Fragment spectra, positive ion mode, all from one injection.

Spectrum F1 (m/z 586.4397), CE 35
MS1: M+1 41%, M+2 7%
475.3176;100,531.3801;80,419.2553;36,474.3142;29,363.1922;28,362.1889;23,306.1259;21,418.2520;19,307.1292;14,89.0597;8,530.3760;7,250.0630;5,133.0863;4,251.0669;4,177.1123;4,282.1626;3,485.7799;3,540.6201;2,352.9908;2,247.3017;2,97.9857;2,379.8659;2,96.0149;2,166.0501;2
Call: Best ion formula, uncertain: C36H61NO3P+. This scan alone may not settle the call. It comes off at 6.8 min.

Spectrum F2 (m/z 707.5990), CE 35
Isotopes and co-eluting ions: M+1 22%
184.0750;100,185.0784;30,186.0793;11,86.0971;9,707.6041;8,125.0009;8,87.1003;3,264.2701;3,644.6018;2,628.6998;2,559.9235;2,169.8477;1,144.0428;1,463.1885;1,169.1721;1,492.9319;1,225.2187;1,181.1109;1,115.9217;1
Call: Best ion formula, uncertain: C39H82N2O6P+. The selected precursor is its M+2 isotope peak. It comes off at 6.9 min.

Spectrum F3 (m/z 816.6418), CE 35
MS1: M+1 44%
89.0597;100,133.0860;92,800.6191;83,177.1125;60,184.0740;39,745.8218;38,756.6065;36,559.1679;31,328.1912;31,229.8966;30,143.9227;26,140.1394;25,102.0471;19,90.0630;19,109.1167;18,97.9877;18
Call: Low-mass fragments fit 89.0597 C4H9O2+. Often a marker: 89.0597 (polyethylene glycol unit); isomers are possible. It comes off at 6.9 min.

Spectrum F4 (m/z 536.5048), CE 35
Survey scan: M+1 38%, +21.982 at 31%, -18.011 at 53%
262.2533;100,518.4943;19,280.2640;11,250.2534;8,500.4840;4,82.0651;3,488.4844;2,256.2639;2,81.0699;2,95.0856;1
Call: Tentatively the lipid Cer 34:2;O2 (C34H65NO3, [M+H]+). It comes off at 6.9 min.
Peak assignments: 518.4943 = C34H64NO2+ (loss of H2O); 280.2640 = C18H34NO+; 262.2533 = C18H32N+; 250.2534 = C17H32N+

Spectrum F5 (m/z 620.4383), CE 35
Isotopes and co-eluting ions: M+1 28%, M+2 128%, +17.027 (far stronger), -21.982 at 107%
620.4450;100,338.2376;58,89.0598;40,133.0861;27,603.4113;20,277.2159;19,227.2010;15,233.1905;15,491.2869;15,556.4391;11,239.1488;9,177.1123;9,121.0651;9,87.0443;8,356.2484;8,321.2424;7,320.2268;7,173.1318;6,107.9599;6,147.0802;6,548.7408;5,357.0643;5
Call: Mass differences fit NH3 to 603.4113. Low-mass fragments fit 121.0651 C8H9O+, 89.0598 C4H9O2+, 87.0443 C4H7O2+. Often a marker: 89.0598 (polyethylene glycol unit); isomers are possible. It comes off at 6.9 min.

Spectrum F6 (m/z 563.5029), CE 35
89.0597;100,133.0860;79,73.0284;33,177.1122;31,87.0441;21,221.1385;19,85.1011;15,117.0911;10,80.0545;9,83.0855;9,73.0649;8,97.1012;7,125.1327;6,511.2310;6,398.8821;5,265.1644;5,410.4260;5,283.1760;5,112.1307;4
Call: Best ion formula, uncertain: C36H67O4+. It comes off at 6.8 min.
Peak assignments: 125.1327 = C9H17+; 117.0911 = C6H13O2+; 97.1012 = C7H13+; 87.0441 = C4H7O2+; 85.1011 = C6H13+; 83.0855 = C6H11+; 73.0649 = C4H9O+; 73.0284 = C3H5O2+

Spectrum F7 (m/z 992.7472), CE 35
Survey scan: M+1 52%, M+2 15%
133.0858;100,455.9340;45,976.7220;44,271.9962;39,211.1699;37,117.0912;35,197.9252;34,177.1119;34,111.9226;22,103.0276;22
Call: Low-mass fragments fit 117.0912 C6H13O2+. It comes off at 6.9 min.

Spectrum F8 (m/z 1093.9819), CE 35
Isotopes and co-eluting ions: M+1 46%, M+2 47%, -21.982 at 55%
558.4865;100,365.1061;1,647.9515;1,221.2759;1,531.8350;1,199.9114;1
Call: Best ion formula, uncertain: C68H130N2NaO6+. This ion alone may not settle the call. Some main peaks are unassigned, so the spectrum may be mixed. It comes off at 6.9 min.

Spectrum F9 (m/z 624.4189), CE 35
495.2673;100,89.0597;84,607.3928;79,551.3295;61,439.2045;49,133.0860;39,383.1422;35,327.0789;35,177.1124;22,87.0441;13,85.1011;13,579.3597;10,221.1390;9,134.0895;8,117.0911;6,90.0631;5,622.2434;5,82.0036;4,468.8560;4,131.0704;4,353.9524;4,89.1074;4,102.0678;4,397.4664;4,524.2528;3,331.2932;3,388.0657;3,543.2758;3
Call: Mass differences fit NH3 to 607.3928. Low-mass fragments fit 117.0911 C6H13O2+, 89.0597 C4H9O2+, 87.0441 C4H7O2+, 85.1011 C6H13+. Often a marker: 89.0597 (polyethylene glycol unit); isomers are possible. The spectrum may be mixed. It comes off at 6.8 min.

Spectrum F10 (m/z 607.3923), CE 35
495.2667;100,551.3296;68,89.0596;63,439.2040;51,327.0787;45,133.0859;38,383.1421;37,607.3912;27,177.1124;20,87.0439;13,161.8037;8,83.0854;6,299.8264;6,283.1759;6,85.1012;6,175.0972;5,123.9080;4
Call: Best ion formula, uncertain: C38H56O4P+. The spectrum may be mixed. It comes off at 6.8 min.
Peak assignments: 607.3912 = C38H56O4P+ (precursor); 551.3296 = C34H48O4P+ (loss of C4H8); 495.2667 = C30H40O4P+ (loss of C8H16); 439.2040 = C26H32O4P+ (loss of C12H24); 383.1421 = C22H24O4P+; 327.0787 = C18H16O4P+; 85.1012 = C6H13+; 83.0854 = C6H11+

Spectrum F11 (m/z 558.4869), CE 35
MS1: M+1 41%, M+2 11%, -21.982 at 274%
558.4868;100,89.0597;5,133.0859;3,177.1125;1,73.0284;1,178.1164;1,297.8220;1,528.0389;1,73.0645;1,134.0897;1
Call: Likely the lipid Cer 34:2;O2 (C34H65NO3, [M+Na]+). This ion alone may not settle the call. It comes off at 6.9 min.
Peak assignments: 558.4868 = C34H65NNaO3+ (precursor); 73.0645 = C4H9O+; 73.0284 = C3H5O2+

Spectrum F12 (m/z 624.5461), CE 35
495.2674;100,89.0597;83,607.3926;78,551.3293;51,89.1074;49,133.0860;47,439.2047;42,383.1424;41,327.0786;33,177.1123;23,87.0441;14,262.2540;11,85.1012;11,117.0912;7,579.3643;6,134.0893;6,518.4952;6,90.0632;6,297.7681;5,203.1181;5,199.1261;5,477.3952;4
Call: Low-mass fragments fit 117.0912 C6H13O2+, 89.1074 C4H13N2+, 89.0597 C4H9O2+, 87.0441 C4H7O2+, 85.1012 C6H13+. Often a marker: 89.0597 (polyethylene glycol unit); isomers are possible. It comes off at 6.9 min.

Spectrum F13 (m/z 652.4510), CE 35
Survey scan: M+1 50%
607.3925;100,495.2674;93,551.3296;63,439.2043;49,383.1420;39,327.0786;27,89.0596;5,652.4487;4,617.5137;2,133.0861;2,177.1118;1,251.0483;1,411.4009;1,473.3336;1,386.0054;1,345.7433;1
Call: Mass differences fit C2H7N to 607.3925. Candidate ion formulas, none certain: C40H63NO4P+, score 0.10. It comes off at 6.8 min.

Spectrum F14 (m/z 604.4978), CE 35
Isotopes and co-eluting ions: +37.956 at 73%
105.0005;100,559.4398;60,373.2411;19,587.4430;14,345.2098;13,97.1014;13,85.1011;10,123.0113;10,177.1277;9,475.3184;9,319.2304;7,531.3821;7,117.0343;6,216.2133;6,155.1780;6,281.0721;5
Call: Best ion formula, uncertain: C34H70NO5S+. It comes off at 6.8 min.
Ranked candidates for C34H66O5S [M+NH4]+: CCCCCCCCCCCCCCOC(=O)CCS(=O)CCC(=O)OCCCCCCCCCCCCCC (in silico), p=18%; not listed, p=82%
Peak assignments: 559.4398 = C32H63O5S+ (loss of C2H7N); 319.2304 = C17H35O3S+; 177.1277 = C12H17O+; 123.0113 = C3H7O3S+; 117.0343 = C8H5O+; 105.0005 = C3H5O2S+; 97.1014 = C7H13+; 85.1011 = C6H13+

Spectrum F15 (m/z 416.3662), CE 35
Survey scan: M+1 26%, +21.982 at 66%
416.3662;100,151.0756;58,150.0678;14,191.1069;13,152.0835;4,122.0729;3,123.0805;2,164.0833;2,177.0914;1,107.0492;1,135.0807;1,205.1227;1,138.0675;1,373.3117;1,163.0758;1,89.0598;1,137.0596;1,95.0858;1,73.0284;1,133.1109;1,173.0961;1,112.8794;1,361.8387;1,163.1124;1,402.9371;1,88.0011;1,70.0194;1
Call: Low-mass fragments fit 151.0756 C9H11O2+. Candidate ion formulas, none certain: C24H51NO2P+, score 0.38. It comes off at 6.8 min.

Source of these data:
Organism or sample type: Homo sapiens
MS platform: Obitrap ID-X Tribrid
Sample metadata: decomposition stage: Fresh; clinical group: deceased body donor; time: 2-10 days (fresh, pre-placement); material: tibial bone; method: reversed-phase C18, positive ESI, lipidomics
Study: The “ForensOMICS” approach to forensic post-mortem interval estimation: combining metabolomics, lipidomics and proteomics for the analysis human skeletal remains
